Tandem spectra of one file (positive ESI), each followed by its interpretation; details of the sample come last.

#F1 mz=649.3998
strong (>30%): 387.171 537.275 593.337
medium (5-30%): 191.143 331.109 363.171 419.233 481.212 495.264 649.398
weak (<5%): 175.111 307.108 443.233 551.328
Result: Losses from the precursor: C4H8 to 593.337. Formula candidates: C40H58O5P+, score 0.35. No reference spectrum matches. RT = 2018 s

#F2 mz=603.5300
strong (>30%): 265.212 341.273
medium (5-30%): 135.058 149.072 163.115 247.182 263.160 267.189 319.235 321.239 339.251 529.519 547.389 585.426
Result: Composition C39H71O4+; not identified further. A better scan would help confirm this. Some main peaks are unassigned, so the spectrum may be mixed. RT = 2020 s

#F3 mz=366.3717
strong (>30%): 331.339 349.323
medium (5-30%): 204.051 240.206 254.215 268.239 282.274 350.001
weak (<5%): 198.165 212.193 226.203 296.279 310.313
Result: Composition C24H48NO+; not identified further. A better scan would help confirm this. Some main peaks are unassigned, so the spectrum may be mixed. RT = 2022 s

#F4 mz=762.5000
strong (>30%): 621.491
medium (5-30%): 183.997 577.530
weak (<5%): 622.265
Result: Ion formula probably C41H74NNaO8P+. RT = 2031 s

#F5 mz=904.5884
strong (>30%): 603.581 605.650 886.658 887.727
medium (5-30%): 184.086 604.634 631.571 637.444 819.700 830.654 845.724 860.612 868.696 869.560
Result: Ion formula probably C45H88NNaO13P+. Another ion of the same compound would help confirm this. RT = 2035 s

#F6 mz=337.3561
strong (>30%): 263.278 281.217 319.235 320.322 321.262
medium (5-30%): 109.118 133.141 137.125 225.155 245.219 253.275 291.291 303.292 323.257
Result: Ion formula probably C22H45N2+. A better scan would help confirm this. Some main peaks are unassigned, so the spectrum may be mixed. RT = 2043 s

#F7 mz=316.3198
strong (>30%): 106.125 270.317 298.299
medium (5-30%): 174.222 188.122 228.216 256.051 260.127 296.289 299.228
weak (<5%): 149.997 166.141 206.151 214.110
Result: Ion formula probably C19H42NO2+. RT = 2049 s

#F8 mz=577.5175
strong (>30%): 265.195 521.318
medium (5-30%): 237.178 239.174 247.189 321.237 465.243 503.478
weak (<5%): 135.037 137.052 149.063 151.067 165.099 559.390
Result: Composition C37H69O4+; not identified further. A better scan would help confirm this. RT = 2052 s

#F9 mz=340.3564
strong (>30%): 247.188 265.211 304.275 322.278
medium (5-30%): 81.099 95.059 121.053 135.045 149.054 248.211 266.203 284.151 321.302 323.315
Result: No formula scored well. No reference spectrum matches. RT = 2052 s

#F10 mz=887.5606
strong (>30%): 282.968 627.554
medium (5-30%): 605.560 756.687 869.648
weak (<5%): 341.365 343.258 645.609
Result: Likely the lipid PI 38:4 (C47H83O13P, [M+H]+). A better scan would help confirm this. Estimated probability 0.74. RT = 2060 s.
Peaks: 282.968 C3H8O13P+; 605.560 C36H78O4P+; 627.554 C38H75O6+

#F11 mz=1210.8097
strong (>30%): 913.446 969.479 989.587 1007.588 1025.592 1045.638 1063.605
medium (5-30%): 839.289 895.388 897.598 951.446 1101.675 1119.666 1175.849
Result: Ion formula probably C61H109N11NaO12+. Some main peaks are unassigned, so the spectrum may be mixed. RT = 2062 s

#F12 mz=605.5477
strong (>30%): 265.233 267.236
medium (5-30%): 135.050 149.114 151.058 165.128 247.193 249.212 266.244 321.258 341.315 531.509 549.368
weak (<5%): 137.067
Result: Composition C39H73O4+; not identified further. A better scan would help confirm this. RT = 2064 s

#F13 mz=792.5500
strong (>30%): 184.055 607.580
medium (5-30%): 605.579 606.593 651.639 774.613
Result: Ion formula probably C45H79NO8P+. RT = 2076 s

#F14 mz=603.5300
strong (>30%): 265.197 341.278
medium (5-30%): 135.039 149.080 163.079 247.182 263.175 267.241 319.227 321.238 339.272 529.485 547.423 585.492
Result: Ion formula probably C39H71O4+. A better scan would help confirm this. RT = 2081 s

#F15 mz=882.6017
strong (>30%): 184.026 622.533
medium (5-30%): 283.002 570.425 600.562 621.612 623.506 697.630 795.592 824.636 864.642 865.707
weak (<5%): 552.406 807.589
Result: Ion formula probably C52H85NO8P+. A better scan would help confirm this. Some main peaks are unassigned, so the spectrum may be mixed. RT = 2086 s

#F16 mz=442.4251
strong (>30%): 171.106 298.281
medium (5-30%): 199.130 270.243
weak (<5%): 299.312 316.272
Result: Ion formula probably C27H56NO3+. A better scan would help confirm this. Some main peaks are unassigned, so the spectrum may be mixed. RT = 2096 s

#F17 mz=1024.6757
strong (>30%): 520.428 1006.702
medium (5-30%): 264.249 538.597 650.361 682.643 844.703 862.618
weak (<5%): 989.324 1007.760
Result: Ion formula probably C52H98NO18+. A better scan would help confirm this. Some main peaks are unassigned, so the spectrum may be mixed. RT = 2097 s

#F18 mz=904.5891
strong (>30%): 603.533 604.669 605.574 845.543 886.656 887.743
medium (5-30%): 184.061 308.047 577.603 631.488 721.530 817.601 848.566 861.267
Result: Ion formula probably C47H87NO13P+. A better scan would help confirm this. Estimated probability 0.73. RT = 2100 s.
Peaks: 184.061 C8H10NO4+; 603.533 C39H71O4+; 721.530 C46H74O4P+; 845.543 C44H80NO12P+•; 848.566 C44H83NO12P+ loss of C3H4O

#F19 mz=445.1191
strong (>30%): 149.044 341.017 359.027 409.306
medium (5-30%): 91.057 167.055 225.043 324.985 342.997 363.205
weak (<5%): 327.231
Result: Likely siloxane background ion. Estimated probability 0.95. RT = 2101 s

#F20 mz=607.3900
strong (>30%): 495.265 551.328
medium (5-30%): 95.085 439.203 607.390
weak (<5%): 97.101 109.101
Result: Ion C38H56O4P+, likely [M+H]+ of C38H55O4P; structure open. Estimated probability 0.80. RT = 2103 s.
Peaks: 95.085 C7H11+; 439.203 C26H32O4P+; 495.265 C30H40O4P+; 551.328 C34H48O4P+ loss of C4H8; 607.390 C38H56O4P+ precursor
Possible structures for C38H55O4P [M+H]+ (probability): 0.15 CC(C)(C)c1ccc(OP(=O)(Oc2ccc(C(C)(C)C)cc2C(C)(C)C)Oc2ccc(C(C)(C)C)cc2C(C)(C)C)cc1 (in silico); 0.06 (2-tert-butylphenyl) bis(2,4-ditert-butylphenyl) phosphate, CC(C)(C)c1ccc(OP(=O)(Oc2ccccc2C(C)(C)C)Oc2ccc(C(C)(C)C)cc2C(C)(C)C)c(C(C)(C)C)c1; 0.79 not listed

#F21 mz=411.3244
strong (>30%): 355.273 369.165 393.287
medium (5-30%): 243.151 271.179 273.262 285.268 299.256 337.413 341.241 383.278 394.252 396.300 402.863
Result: Ion formula probably C28H43O2+. A better scan would help confirm this. RT = 2114 s

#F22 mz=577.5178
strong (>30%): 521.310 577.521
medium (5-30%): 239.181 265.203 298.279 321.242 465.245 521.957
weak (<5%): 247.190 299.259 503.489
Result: Ion formula probably C37H69O4+. A better scan would help confirm this. Some main peaks are unassigned, so the spectrum may be mixed. RT = 2119 s

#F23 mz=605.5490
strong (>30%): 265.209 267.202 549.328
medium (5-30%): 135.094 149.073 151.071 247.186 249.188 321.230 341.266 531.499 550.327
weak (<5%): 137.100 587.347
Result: Ion formula probably C39H73O4+. A better scan would help confirm this. Some main peaks are unassigned, so the spectrum may be mixed. RT = 2128 s

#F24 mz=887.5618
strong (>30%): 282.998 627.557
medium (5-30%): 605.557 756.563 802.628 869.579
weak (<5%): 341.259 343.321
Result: Ion C45H85NaO13P+, likely [M+Na]+ of C45H85O13P; structure open. A better scan would help confirm this. Estimated probability 0.88. RT = 2133 s

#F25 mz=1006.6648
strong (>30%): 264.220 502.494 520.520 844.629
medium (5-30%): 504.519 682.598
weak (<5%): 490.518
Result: Composition C52H96NO17+; not identified further. A better scan would help confirm this. RT = 2137 s

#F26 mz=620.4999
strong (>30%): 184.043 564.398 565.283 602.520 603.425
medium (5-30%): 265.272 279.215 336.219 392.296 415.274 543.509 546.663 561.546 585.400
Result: Composition C34H71NO6P+; not identified further. A better scan would help confirm this. RT = 2146 s

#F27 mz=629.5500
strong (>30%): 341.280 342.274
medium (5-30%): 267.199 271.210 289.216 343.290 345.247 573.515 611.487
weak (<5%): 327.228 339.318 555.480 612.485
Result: Ion formula probably C41H73O4+. Some main peaks are unassigned, so the spectrum may be mixed. RT = 2147 s

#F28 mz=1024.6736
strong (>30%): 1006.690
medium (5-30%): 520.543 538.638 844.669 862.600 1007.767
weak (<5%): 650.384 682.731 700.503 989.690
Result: Ion formula probably C52H98NO18+. A better scan would help confirm this. Some main peaks are unassigned, so the spectrum may be mixed. RT = 2155 s

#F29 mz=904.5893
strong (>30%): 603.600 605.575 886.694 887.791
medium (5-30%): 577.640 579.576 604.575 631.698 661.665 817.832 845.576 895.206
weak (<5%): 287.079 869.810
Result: Ion formula probably C47H87NO13P+. Estimated probability 0.58. RT = 2163 s.
Peaks: 604.575 C36H79NO3P+; 845.576 C45H84NO11P+•

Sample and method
Sample origin: Homo sapiens
Instrument: LTQ Orbitrap Velos
Preparation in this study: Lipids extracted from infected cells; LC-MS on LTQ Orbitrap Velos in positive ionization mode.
Sample metadata: dose: MOI 5; strain: 2B4; material: cells; time: 72 h post-infection; treatment: icSARS-CoV infection; method: lipidomics, positive ionization, LTQ Orbitrap Velos
Data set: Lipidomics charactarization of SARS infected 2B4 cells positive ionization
Keywords: proteomics
